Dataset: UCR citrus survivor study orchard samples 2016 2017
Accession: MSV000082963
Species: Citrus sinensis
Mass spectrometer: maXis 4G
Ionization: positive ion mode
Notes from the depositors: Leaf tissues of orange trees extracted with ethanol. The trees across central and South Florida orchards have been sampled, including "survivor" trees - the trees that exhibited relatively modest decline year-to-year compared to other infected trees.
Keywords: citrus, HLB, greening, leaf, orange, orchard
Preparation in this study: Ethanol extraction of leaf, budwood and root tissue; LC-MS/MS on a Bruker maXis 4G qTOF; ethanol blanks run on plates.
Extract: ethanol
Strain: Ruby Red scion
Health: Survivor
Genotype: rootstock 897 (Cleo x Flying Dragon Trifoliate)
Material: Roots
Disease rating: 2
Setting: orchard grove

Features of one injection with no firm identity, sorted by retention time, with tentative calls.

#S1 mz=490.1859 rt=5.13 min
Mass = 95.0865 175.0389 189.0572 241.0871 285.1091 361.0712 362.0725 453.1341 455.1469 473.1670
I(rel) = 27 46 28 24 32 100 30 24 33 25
annotation = [C7H11+] [C10H7O3+] - [C15H13O3+] - [C21H13O6+] - - [C28H23O6+ (loss of H2O + NH3)] -
ID: Best ion formula, uncertain: C28H28NO7+. Estimated probability 0.63.

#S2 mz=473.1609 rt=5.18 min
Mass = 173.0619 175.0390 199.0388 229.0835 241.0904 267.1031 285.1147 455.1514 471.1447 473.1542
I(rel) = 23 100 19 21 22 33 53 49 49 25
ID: The ion is C28H25O7+. Another ion of the same compound would help confirm this.

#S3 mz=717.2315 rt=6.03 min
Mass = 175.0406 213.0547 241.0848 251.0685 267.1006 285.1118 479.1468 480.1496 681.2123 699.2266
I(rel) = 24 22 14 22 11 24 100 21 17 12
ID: Precursor loses H2O to 699.2266, 2 H2O to 681.2123.

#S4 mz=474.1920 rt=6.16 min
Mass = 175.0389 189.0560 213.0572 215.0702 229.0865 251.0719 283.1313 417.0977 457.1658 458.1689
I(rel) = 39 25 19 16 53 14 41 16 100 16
annotation = [C10H7O3+] [C11H9O3+] - [C13H11O3+] [C14H13O3+] [C16H11O3+] [C18H19O3+] - [C28H25O6+ (loss of NH3)] -
ID: Best ion formula, uncertain: C28H28NO6+. Estimated probability 0.75.

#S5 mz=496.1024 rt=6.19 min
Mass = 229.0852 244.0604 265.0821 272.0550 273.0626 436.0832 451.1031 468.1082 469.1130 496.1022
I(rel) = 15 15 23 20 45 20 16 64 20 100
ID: Precursor loses CO to 468.1082, C2H4O2 to 436.0832.

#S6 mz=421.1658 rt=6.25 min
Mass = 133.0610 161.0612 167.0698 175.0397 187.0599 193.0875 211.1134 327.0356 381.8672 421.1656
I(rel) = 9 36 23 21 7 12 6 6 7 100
annotation = - [C10H9O2+] [C9H11O3+] [C10H7O3+] [C8H11O5+] [C11H13O3+] [C15H15O+] - - [C25H25O6+ (precursor)]
ID: Best ion formula, uncertain: C25H25O6+. Estimated probability 0.58.

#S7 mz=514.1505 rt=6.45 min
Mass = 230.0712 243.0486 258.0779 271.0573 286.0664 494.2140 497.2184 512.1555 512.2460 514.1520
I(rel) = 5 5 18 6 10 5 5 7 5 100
annotation = - [C10H11O7+] [C14H12NO4+] - - - - - - [C29H24NO8+ (precursor)]
ID: Best ion formula, uncertain: C29H24NO8+. Another ion of the same compound would help confirm this. Estimated probability 0.75.

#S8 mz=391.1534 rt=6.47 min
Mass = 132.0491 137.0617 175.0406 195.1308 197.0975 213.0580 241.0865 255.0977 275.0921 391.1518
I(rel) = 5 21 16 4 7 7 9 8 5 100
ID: Unknown.

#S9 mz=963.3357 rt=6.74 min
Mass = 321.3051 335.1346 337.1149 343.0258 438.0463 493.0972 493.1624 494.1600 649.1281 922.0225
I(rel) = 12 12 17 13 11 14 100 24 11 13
annotation = - - [C13H21O10+] - - - - - - -
ID: Likely formula C29H26O6 ([2M+Na]+, ion C58H52NaO12+). Another ion of the same compound would help confirm this. Estimated probability 0.85.

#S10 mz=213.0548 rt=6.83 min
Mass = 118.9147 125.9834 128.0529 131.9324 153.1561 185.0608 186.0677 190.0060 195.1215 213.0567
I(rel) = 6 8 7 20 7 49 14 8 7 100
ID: Best ion formula, uncertain: C13H9O3+.

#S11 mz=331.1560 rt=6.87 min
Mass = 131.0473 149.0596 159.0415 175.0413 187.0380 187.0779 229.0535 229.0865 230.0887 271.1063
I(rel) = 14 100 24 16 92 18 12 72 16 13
annotation = - [C9H9O2+] - - [C11H7O3+] - - [C14H13O3+] - -
ID: Best ion formula, uncertain: C19H23O5+. Estimated probability 0.63.
Chance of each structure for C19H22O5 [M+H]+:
- columbianetin isovalerate, CC(C)CC(=O)OC(C)(C)C1Cc2c(ccc3ccc(=O)oc23)O1: 20%
- CCC(C)C(=O)OC(C)(C)C1Cc2c(ccc3ccc(=O)oc23)O1: 4%
- none of these: 76%

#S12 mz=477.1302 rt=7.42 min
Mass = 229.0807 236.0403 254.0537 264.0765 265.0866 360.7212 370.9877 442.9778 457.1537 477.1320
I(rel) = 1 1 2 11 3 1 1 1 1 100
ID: Best ion formula, uncertain: C28H22NaO6+. Another ion of the same compound would help confirm this. Estimated probability 0.82.

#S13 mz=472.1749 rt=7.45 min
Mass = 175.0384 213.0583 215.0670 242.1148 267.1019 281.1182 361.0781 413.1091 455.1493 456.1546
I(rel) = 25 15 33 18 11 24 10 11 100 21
annotation = [C10H7O3+] - - - [C17H15O3+] [C18H17O3+] - - [C28H23O6+ (loss of NH3)] -
ID: Best ion formula, uncertain: C28H26NO6+. Estimated probability 0.83.
Chance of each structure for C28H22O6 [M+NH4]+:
- epsilon-viniferin, Oc1ccc(C=Cc2cc(O)cc3c2C(c2cc(O)cc(O)c2)C(c2ccc(O)cc2)O3)cc1: 14%
- delta-viniferin, Oc1ccc(C2Oc3ccc(C=Cc4cc(O)cc(O)c4)cc3C2c2cc(O)cc(O)c2)cc1: 4%
- none of these: 82%

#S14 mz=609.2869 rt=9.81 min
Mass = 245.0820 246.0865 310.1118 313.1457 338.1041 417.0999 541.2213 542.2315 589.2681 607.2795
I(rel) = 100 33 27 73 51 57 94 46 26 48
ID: Best ion formula, uncertain: C37H39N2O6+. What was isolated is the M+2 isotope of that ion. Estimated probability 0.63.

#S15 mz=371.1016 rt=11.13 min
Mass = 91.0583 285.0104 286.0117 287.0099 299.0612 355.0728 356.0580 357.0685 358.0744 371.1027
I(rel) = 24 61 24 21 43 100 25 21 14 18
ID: Likely siloxane background ion. Estimated probability 0.95.

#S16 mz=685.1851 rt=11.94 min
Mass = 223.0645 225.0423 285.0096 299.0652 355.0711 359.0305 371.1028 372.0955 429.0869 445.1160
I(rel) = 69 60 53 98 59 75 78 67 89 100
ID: Likely siloxane background ion. Estimated probability 0.95.

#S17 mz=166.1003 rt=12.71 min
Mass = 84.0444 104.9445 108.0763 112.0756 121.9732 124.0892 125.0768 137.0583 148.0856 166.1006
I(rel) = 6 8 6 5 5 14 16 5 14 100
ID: Precursor loses C2H2O to 124.0892.

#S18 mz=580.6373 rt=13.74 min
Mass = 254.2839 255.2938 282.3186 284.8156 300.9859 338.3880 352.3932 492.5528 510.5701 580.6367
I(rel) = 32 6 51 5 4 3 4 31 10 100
annotation = [C17H36N+] - [C19H40N+] - - - [C24H50N+] [C34H70N+ (loss of C5H12O)] - [C39H82NO+ (precursor)]
ID: Best ion formula, uncertain: C39H82NO+. Class: Organonitrogen compounds. Estimated probability 0.60.

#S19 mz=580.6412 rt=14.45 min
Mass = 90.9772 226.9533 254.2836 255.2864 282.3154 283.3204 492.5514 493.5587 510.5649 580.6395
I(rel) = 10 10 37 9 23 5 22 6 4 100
annotation = - - [C17H36N+] - [C19H40N+] - [C34H70N+ (loss of C5H12O)] - [C34H72NO+ (loss of C5H10)] [C39H82NO+ (precursor)]
ID: Best ion formula, uncertain: C39H82NO+. Estimated probability 0.56.
